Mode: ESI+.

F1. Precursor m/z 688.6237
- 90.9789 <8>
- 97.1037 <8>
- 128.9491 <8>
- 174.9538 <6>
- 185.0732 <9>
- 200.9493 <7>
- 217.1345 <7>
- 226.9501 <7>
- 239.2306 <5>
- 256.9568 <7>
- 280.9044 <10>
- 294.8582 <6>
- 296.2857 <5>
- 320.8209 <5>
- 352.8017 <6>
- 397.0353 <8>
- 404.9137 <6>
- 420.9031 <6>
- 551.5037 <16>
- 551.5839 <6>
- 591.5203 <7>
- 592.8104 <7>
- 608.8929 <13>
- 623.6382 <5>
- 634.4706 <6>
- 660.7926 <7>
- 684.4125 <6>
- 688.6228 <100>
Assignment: Tentative composition C42H83NNaO4+. This ion alone may not settle the call. Retention 395 s.

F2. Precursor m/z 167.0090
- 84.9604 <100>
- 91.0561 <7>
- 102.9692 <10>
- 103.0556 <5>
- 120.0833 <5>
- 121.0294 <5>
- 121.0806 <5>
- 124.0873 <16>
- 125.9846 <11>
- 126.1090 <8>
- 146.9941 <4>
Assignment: Reads as calcium adduct ion (CaC3H8N2O2Na+). This scan alone may not settle the call. Retention 222 s.

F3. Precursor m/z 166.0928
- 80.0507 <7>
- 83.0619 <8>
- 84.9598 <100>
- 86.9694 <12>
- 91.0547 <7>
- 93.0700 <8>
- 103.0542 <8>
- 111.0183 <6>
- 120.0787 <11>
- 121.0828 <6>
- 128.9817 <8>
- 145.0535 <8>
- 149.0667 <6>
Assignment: Unassigned. Retention 200 s.

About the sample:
MS platform: maXis
Run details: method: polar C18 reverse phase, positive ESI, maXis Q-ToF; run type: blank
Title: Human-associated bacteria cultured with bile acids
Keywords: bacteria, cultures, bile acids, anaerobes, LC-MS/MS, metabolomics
